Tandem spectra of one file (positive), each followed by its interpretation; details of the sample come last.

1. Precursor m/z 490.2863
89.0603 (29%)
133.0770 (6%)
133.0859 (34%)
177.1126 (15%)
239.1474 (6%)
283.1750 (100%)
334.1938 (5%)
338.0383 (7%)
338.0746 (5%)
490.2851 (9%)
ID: Tentative composition C20H44NO12+. This spectrum alone may not be enough to confirm it. Estimated probability 0.70. Retention time: 3.1 min.
Peak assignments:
89.0603 C4H9O2+
133.0859 C6H13O3+
177.1126 C8H17O4+
283.1750 C12H27O7+
490.2851 C20H44NO12+ precursor

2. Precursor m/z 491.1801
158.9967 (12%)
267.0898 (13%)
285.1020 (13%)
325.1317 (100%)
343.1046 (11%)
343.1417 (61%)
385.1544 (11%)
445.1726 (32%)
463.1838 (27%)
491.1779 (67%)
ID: Not annotated. Retention time: 3.5 min.

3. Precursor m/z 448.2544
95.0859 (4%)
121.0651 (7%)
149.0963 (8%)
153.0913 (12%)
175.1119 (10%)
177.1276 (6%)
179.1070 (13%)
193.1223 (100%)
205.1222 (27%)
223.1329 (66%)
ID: Tentative composition C21H38NO9+. Estimated probability 0.58. Retention time: 3.5 min.
Peak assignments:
95.0859 C7H11+
121.0651 C8H9O+
149.0963 C10H13O+
153.0913 C9H13O2+
175.1119 C12H15O+
177.1276 C12H17O+
179.1070 C11H15O2+
193.1223 C12H17O2+
205.1222 C13H17O2+
223.1329 C13H19O3+

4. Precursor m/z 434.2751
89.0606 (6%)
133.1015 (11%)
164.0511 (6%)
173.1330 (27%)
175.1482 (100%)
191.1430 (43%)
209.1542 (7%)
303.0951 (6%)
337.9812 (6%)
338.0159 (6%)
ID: Tentative composition C21H40NO8+. Another ion of the same compound would help confirm this. Estimated probability 0.54. Retention time: 3.5 min.
Peak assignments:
89.0606 C4H9O2+
133.1015 C10H13+
173.1330 C13H17+
175.1482 C13H19+
191.1430 C13H19O+
209.1542 C13H21O2+

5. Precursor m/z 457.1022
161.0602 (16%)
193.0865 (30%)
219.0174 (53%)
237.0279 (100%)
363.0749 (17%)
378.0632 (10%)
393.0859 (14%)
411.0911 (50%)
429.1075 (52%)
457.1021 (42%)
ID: Reads as metal adduct ion. Estimated probability 0.77. Retention time: 3.6 min.

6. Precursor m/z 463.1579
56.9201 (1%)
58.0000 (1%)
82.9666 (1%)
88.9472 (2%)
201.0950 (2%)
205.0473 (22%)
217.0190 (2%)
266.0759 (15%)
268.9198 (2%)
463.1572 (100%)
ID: Tentative composition C21H28NaO10+. Estimated probability 0.74. Retention time: 3.6 min.
Peak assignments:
205.0473 C9H10NaO4+
217.0190 C4H9O10+
266.0759 C11H15NaO6+•
463.1572 C21H28NaO10+ precursor

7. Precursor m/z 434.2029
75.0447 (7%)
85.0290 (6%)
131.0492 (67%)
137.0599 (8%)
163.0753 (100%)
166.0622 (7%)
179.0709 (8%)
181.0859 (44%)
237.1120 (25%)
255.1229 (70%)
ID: Tentatively COc1cc(C=CCO)ccc1OC(CO)COC1OC(CO)C(O)C(O)C1O or a related isomer (C19H28O10, [M+NH4]+). Estimated probability 0.52. Retention time: 3.6 min.
Peak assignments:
75.0447 C3H7O2+
85.0290 C4H5O2+
131.0492 C9H7O+
137.0599 C8H9O2+
163.0753 C10H11O2+
179.0709 C10H11O3+
181.0859 C10H13O3+
237.1120 C13H17O4+ (C6H15NO6 lost)
255.1229 C13H19O5+ (C6H13NO5 lost)
Candidates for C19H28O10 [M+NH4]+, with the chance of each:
COc1cc(C=CCO)ccc1OC(CO)COC1OC(CO)C(O)C(O)C1O: 0.28
COc1cc(C=CCOC(CO)COC2OC(CO)C(O)C(O)C2O)ccc1O: 0.13
other: 0.59

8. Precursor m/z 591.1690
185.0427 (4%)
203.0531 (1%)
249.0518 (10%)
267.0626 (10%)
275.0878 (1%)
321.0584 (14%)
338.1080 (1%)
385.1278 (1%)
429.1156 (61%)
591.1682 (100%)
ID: Tentatively O=C(OCc1ccccc1)c1c(OC2OC(CO)C(O)C(O)C2O)cccc1OC1OC(CO)C(O)C(O)C1O or a related isomer (C26H32O14, [M+Na]+). Likely class: Organooxygen compounds. Estimated probability 0.51. Retention time: 3.6 min.
Peak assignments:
185.0427 C6H10NaO5+
249.0518 C14H10NaO3+
267.0626 C14H12NaO4+
321.0584 C13H14NaO8+
429.1156 C20H22NaO9+ (C6H10O5 lost)
591.1682 C26H32NaO14+ precursor
Candidates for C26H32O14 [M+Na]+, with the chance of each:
O=C(OCc1ccccc1)c1c(OC2OC(CO)C(O)C(O)C2O)cccc1OC1OC(CO)C(O)C(O)C1O: 0.23
O=C(OCc1ccccc1)c1cccc(OC2OC(CO)C(O)C(O)C2O)c1OC1OC(CO)C(O)C(O)C1O: 0.11
other: 0.66

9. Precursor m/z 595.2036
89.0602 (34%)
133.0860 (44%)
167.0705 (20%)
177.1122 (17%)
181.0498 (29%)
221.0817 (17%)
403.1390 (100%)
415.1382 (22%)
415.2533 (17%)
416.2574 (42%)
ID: Tentative composition C28H35O14+. Estimated probability 0.66. Retention time: 3.7 min.
Peak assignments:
89.0602 C4H9O2+
133.0860 C6H13O3+
167.0705 C9H11O3+
177.1122 C8H17O4+
181.0498 C9H9O4+
221.0817 C12H13O4+
403.1390 C21H23O8+ (C7H12O6 lost)
415.1382 C22H23O8+ (C6H12O6 lost)

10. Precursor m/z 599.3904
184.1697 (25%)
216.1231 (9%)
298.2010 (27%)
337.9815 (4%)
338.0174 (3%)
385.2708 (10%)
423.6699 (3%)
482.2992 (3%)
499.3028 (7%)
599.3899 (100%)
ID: Ranked ion formulas (unconfirmed): C31H55N2O9+ (score 0.57, explains 73%). Under C31H55N2O9+: fragment formulas: 499.3028 C25H43N2O8+, 385.2708 C20H37N2O5+, 298.2010 C16H28NO4+, 216.1231 C10H18NO4+, 184.1697 C11H22NO+. Retention time: 3.7 min.

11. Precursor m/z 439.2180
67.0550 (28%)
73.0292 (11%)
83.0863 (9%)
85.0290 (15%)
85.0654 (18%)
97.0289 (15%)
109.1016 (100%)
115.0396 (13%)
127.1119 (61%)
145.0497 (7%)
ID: Ion C19H35O11+, likely [M+H]+ of C19H34O11; structure open. Likely class: Fatty Acyls. Estimated probability 0.72. Retention time: 3.7 min.
Peak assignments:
67.0550 C5H7+
73.0292 C3H5O2+
83.0863 C6H11+
85.0290 C4H5O2+
85.0654 C5H9O+
97.0289 C5H5O2+
109.1016 C8H13+
115.0396 C5H7O3+
127.1119 C8H15O+
145.0497 C6H9O4+

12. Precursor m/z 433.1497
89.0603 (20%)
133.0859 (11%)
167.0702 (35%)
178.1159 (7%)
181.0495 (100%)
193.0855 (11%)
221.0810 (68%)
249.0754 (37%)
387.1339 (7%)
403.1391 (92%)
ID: Ion C22H25O9+, likely [M+H]+ of C22H24O9; structure open. Estimated probability 0.82. Retention time: 3.7 min.
Peak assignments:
89.0603 C4H9O2+
133.0859 C6H13O3+
167.0702 C9H11O3+
181.0495 C9H9O4+
193.0855 C11H13O3+
221.0810 C12H13O4+
249.0754 C13H13O5+ (C9H12O4 lost)
403.1391 C21H23O8+ (CH2O lost)
Candidates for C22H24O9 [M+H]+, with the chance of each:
C=C(C(=O)c1cc(OC)c(O)c(OC)c1)C(CO)C(=O)c1cc(OC)c(O)c(OC)c1: 0.18
COc1cc(C2OC(=O)C3C(c4cc(OC)c(O)c(OC)c4)OCC23)cc(OC)c1O (in silico): 0.09
other: 0.73

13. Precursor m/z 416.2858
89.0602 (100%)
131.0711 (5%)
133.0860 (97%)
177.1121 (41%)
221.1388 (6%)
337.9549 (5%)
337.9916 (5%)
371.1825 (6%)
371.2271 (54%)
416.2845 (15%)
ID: Ion C18H42NO9+, likely [M+NH4]+ of C18H38O9; structure open. Likely class: Organooxygen compounds. Estimated probability 0.83. Retention time: 3.7 min.
Peak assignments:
89.0602 C4H9O2+
131.0711 C6H11O3+
133.0860 C6H13O3+
177.1121 C8H17O4+
221.1388 C10H21O5+ (C8H21NO4 lost)
371.2271 C16H35O9+ (C2H7N lost)
416.2845 C18H42NO9+ precursor
Candidates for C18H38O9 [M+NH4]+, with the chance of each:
3,6,9,12,15,18,21,24-octaoxahexacosan-1-ol, CCOCCOCCOCCOCCOCCOCCOCCOCCO: 0.41
other: 0.59

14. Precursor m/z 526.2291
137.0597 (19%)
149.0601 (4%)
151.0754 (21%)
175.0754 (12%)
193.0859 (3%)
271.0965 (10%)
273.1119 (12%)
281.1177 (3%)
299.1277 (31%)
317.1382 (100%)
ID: Tentatively 4,7'-Epoxy-3'-methoxy-4',5,9,9'-lignanetetrol 9'-glucoside, COc1cc(C2Oc3c(O)cc(CCCO)cc3C2COC2OC(CO)C(O)C(O)C2O)ccc1O or a related isomer (C25H32O11, [M+NH4]+). Likely class: 2-arylbenzofuran flavonoids. Estimated probability 0.52. Retention time: 3.8 min.
Peak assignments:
137.0597 C8H9O2+
151.0754 C9H11O2+
175.0754 C11H11O2+
271.0965 C16H15O4+
273.1119 C16H17O4+
299.1277 C18H19O4+
317.1382 C18H21O5+
Candidates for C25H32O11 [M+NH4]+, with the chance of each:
4,7'-Epoxy-3'-methoxy-4',5,9,9'-lignanetetrol 9'-glucoside, COc1cc(C2Oc3c(O)cc(CCCO)cc3C2COC2OC(CO)C(O)C(O)C2O)ccc1O: 0.28
Massonianoside D, COc1cc(C2Oc3c(O)cc(CCCO)cc3C2CO)ccc1OC1OC(CO)C(O)C(O)C1O: 0.04
other: 0.68

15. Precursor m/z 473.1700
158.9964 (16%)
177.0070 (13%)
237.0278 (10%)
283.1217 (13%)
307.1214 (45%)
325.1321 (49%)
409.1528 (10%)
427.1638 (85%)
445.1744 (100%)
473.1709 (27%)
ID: Reads as metal adduct ion. Estimated probability 0.50. Retention time: 3.9 min.

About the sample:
Organism or sample type: Plectranthus barbatus
Instrument: Orbitrap Fusion
Sample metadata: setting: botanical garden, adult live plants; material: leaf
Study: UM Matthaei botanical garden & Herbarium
